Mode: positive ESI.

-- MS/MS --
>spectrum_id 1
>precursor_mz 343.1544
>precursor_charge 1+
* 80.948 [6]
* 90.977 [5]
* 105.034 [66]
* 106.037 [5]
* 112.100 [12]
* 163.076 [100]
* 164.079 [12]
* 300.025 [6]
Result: Ion formula probably C20H23O5+. This ion alone may not settle the call. Retention 6.6 min.
Assigned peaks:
105.034: C7H5O+
163.076: C10H11O2+

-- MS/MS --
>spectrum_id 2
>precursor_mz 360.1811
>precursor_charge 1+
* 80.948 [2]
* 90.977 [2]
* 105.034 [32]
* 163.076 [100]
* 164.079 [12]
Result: [M+NH4]+ of C20H22O5; best candidate, uncertain: Di(propylene glycol) dibenzoate, CC(COCC(C)OC(=O)c1ccccc1)OC(=O)c1ccccc1. Likely class: Benzene and substituted derivatives. Retention 6.6 min.
Possible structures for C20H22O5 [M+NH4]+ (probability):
Di(propylene glycol) dibenzoate, CC(COCC(C)OC(=O)c1ccccc1)OC(=O)c1ccccc1: 0.63
2-(2-benzoyloxypropoxy)propyl benzoate, CC(COC(=O)c1ccccc1)OCC(C)OC(=O)c1ccccc1: 0.14
2-(1-benzoyloxypropan-2-yloxy)propyl benzoate, CC(COC(=O)c1ccccc1)OC(C)COC(=O)c1ccccc1: 0.06
3-(3-benzoyloxypropoxy)propyl benzoate, O=C(OCCCOCCCOC(=O)c1ccccc1)c1ccccc1: 0.04
not listed: 0.13
Assigned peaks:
105.034: C7H5O+
163.076: C10H11O2+

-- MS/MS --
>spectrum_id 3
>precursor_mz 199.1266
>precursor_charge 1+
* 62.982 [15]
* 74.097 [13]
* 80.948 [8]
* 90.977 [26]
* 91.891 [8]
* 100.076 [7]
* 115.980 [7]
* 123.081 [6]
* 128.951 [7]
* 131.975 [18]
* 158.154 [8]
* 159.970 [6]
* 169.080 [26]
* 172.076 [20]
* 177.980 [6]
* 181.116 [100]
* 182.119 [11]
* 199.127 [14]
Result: Losses from the precursor: H2O to 181.116. By mass alone: 74.097 C4H12N+. Formula: undetermined. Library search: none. Retention 6.6 min.

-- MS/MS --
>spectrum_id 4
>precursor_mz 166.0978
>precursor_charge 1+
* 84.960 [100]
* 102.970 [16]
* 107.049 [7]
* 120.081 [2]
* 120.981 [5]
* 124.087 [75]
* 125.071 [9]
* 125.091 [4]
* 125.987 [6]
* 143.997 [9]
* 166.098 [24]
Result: Ion C8H12N3O+, likely [M+H]+ of C8H11N3O; structure open. Much of the strong signal is not assigned to this ion. Retention 6.7 min.

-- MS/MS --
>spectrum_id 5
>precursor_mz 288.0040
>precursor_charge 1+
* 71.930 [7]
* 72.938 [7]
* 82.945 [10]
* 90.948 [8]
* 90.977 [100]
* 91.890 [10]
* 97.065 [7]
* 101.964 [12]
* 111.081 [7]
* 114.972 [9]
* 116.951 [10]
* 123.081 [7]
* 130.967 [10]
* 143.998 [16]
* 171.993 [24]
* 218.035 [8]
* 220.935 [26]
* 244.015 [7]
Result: Likely inorganic or metal-containing ion. Retention 6.7 min.

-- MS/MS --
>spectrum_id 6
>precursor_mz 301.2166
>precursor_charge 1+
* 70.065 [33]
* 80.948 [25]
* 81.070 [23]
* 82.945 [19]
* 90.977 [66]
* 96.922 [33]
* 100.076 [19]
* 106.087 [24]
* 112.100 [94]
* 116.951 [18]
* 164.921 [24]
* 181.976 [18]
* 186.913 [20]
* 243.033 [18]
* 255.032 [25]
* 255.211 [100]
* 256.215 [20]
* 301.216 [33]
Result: Losses from the precursor: CH2O2 to 255.211. By mass alone: 81.070 C6H9+, 70.065 C4H8N+. Formula: undetermined. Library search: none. Retention 6.7 min.

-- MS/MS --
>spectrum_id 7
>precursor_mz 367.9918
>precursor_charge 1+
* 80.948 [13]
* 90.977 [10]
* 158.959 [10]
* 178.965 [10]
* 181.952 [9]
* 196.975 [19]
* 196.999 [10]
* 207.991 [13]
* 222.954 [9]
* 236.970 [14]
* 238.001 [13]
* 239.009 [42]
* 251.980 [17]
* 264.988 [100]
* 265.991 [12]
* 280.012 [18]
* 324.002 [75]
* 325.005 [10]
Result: Likely metal adduct ion. Retention 6.7 min.

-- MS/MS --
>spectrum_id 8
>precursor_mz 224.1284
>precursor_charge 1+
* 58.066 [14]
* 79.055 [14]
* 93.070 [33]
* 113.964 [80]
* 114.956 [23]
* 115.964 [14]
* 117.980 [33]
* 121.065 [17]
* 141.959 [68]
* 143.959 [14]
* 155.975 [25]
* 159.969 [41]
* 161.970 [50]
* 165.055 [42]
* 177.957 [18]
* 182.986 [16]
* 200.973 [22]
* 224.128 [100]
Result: Ion formula probably C12H18NO3+. This spectrum alone may not be enough to confirm it. Much of the strong signal is not assigned to this ion. Retention 6.7 min.

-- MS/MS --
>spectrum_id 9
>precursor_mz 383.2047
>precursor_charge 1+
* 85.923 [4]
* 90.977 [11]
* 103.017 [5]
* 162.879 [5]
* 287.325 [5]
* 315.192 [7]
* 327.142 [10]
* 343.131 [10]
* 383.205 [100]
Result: Ion formula probably C18H32NaO7+. Retention 6.8 min.

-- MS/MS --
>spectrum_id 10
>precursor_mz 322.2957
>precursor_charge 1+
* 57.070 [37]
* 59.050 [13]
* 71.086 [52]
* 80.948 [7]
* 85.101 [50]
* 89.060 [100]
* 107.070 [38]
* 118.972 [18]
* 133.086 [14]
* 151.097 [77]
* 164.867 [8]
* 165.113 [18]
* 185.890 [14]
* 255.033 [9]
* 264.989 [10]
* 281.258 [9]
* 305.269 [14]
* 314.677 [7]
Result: Tentatively 2-[2-(2-undecoxyethoxy)ethoxy]ethanol, CCCCCCCCCCCOCCOCCOCCO or a related isomer (C17H36O4, [M+NH4]+). Likely class: Organooxygen compounds. Retention 6.8 min.
Possible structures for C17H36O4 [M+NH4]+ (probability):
2-[2-(2-undecoxyethoxy)ethoxy]ethanol, CCCCCCCCCCCOCCOCCOCCO: 0.69
not listed: 0.31
Assigned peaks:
57.070: C4H9+
59.050: C3H7O+
71.086: C5H11+
85.101: C6H13+
107.070: C4H11O3+
151.097: C6H15O4+
165.113: C7H17O4+
305.269: C17H37O4+ (NH3 lost)

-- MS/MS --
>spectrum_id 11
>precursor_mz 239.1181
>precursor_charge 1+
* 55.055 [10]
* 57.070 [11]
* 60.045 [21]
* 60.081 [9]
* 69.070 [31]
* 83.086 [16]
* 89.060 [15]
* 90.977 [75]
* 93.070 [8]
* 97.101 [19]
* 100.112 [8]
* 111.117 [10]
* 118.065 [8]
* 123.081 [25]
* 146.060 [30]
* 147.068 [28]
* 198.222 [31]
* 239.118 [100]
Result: Ion formula probably C15H15N2O+. This spectrum alone may not be enough to confirm it. Retention 6.8 min.

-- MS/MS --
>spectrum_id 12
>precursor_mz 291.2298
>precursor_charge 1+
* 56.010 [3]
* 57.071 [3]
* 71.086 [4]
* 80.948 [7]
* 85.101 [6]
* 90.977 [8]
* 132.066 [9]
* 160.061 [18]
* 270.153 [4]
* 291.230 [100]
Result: Composition C17H32NaO2+; not identified further. This ion alone may not settle the call. Retention 6.8 min.

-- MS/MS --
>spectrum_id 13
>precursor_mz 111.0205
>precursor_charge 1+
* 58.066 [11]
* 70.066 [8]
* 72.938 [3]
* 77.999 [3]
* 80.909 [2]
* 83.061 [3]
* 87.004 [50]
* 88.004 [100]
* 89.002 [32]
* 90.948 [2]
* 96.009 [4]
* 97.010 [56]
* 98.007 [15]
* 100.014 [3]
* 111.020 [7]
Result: Formula: undetermined. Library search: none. Retention 6.8 min.

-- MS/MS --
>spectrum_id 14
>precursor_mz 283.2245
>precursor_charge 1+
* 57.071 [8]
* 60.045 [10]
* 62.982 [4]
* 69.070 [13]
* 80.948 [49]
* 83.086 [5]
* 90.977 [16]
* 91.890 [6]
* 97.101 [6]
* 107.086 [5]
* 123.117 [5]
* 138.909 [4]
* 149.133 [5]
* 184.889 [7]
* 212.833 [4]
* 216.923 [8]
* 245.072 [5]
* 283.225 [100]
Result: Likely inorganic or metal-containing ion. This scan alone may not settle the call. Retention 6.8 min.

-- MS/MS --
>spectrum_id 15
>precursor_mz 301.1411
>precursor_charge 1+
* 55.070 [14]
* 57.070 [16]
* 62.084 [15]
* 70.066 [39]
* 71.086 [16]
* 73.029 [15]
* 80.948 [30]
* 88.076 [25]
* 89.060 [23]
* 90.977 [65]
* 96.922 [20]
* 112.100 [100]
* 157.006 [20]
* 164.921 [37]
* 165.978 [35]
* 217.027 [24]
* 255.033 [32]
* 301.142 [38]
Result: By mass alone: 89.060 C4H9O2+, 88.076 C4H10NO+, 73.029 C3H5O2+, 71.086 C5H11+, 70.066 C4H8N+, 57.070 C4H9+. Formula: undetermined. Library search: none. Retention 6.8 min.

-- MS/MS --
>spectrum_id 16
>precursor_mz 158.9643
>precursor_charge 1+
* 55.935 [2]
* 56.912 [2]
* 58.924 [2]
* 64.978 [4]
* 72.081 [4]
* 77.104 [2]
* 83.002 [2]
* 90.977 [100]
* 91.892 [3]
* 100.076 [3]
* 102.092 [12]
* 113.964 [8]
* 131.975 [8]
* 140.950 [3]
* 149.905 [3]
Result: Likely inorganic or metal-containing ion. Retention 6.8 min.

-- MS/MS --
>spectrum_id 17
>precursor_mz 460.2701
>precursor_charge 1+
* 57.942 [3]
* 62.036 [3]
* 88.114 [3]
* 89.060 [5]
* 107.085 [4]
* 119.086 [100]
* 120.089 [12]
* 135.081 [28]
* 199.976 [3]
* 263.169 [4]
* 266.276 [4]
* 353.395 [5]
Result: By mass alone: 135.081 C9H11O+, 119.086 C9H11+, 89.060 C4H9O2+. Formula: undetermined. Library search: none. Retention 6.8 min.

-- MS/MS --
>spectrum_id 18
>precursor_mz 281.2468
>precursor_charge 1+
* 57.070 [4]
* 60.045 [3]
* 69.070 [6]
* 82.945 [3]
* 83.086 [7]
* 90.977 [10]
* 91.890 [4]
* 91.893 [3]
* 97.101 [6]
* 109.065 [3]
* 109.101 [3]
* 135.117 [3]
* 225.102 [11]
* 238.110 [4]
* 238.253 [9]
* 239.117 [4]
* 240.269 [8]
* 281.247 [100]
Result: Ion formula probably C18H33O2+. This scan alone may not settle the call. Retention 6.8 min.

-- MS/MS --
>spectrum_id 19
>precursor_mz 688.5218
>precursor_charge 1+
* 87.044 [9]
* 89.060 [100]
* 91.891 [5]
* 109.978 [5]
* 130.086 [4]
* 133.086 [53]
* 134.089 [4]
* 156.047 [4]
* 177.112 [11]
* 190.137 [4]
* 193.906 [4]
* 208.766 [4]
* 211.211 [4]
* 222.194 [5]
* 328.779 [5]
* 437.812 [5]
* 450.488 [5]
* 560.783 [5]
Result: Ion C34H74NO12+, likely [M+NH4]+ of C34H70O12; structure open. Likely class: Organooxygen compounds. This scan alone may not settle the call. Retention 6.8 min.
Possible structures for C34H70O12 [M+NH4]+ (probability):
CCCCCCCCCCCCOCCOCCOCCOCCOCCOCCOCCOCCOCCOCCOCCO: 0.36
not listed: 0.64
Assigned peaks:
87.044: C4H7O2+
89.060: C4H9O2+
133.086: C6H13O3+
177.112: C8H17O4+

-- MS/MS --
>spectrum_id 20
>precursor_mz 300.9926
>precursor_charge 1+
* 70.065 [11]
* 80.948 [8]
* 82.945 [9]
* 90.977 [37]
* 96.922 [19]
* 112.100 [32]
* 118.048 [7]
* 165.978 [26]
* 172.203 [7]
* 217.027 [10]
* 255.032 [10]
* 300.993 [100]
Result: Ion formula probably C14H9N2S3+. This scan alone may not settle the call. Retention 6.8 min.

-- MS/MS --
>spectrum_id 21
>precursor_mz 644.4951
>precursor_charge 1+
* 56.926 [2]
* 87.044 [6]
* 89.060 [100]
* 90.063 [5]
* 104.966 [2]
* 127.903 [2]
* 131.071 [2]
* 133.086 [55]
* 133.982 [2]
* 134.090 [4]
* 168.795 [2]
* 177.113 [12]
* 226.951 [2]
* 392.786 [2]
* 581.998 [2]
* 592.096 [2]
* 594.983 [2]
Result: Ion C32H70NO11+, likely [M+NH4]+ of C32H66O11; structure open. Likely class: Organooxygen compounds. Retention 6.8 min.
Possible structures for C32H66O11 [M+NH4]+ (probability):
CCCCCCCCCCCCOCCOCCOCCOCCOCCOCCOCCOCCOCCOCCO: 0.37
CC(C)CC(C)CC(CC(C)C)OCCOCCOCCOCCOCCOCCOCCOCCOCCOCCO: 0.06
CCCCCCCCCCC(C)OCCOCCOCCOCCOCCOCCOCCOCCOCCOCCO (in silico): 0.04
not listed: 0.53
Assigned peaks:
87.044: C4H7O2+
89.060: C4H9O2+
133.086: C6H13O3+
177.113: C8H17O4+

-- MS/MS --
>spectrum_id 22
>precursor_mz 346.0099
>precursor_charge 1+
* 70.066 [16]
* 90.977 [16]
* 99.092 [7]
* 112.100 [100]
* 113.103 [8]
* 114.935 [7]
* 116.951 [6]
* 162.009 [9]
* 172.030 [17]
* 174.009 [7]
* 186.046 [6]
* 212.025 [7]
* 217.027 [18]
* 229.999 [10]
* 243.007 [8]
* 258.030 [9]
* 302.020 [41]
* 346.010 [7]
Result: Losses from the precursor: CO2 to 302.020. By mass alone: 99.092 C5H11N2+, 70.066 C4H8N+. Formula: undetermined. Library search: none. Retention 6.9 min.

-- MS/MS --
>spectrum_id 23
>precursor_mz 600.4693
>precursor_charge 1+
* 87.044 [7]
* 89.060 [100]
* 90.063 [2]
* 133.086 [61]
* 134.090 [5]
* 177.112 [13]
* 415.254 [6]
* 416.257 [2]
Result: [M+NH4]+ of C30H62O10; probably Polidocanol, CCCCCCCCCCCCOCCOCCOCCOCCOCCOCCOCCOCCOCCO or a near isomer. Likely class: Organooxygen compounds. Retention 6.9 min.
Possible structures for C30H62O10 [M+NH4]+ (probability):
Polidocanol, CCCCCCCCCCCCOCCOCCOCCOCCOCCOCCOCCOCCOCCO: 0.85
not listed: 0.15
Assigned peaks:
87.044: C4H7O2+
89.060: C4H9O2+
133.086: C6H13O3+
177.112: C8H17O4+
415.254: C18H39O10+

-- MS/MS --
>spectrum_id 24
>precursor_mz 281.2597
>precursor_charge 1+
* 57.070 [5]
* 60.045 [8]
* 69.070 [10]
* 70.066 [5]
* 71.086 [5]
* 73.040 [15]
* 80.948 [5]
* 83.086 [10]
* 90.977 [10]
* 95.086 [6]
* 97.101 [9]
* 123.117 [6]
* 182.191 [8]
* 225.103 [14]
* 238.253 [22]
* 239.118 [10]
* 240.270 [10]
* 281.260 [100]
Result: Ion C17H33N2O+, likely [M+H]+ of C17H32N2O; structure open. This scan alone may not settle the call. Retention 6.9 min.
Assigned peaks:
57.070: C4H9+
60.045: C2H6NO+
69.070: C5H9+
70.066: C4H8N+
71.086: C5H11+
73.040: C2H5N2O+
83.086: C6H11+
95.086: C7H11+
97.101: C7H13+
123.117: C9H15+
182.191: C12H24N+ (C5H9NO lost)
238.253: C16H32N+ (HNCO lost)
281.260: precursor

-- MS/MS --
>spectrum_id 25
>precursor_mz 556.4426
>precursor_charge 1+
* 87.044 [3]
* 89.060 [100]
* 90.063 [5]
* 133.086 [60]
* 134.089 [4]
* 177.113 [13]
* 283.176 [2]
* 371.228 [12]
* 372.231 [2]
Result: [M+NH4]+ of C28H58O9; probably Octaethylene glycol monododecyl ether, CCCCCCCCCCCCOCCOCCOCCOCCOCCOCCOCCOCCO or a near isomer. Likely class: Organooxygen compounds. Retention 6.9 min.
Possible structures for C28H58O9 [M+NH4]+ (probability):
Octaethylene glycol monododecyl ether, CCCCCCCCCCCCOCCOCCOCCOCCOCCOCCOCCOCCO: 0.74
not listed: 0.26
Assigned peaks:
89.060: C4H9O2+
133.086: C6H13O3+
177.113: C8H17O4+
371.228: C16H35O9+

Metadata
Organism or sample type: Rattus norvegicus
MS platform: Q Exactive
Sex: female
Study: Nicotine Feeding Response Metabolomics
Keywords: nicotine, untargetted metabolomics
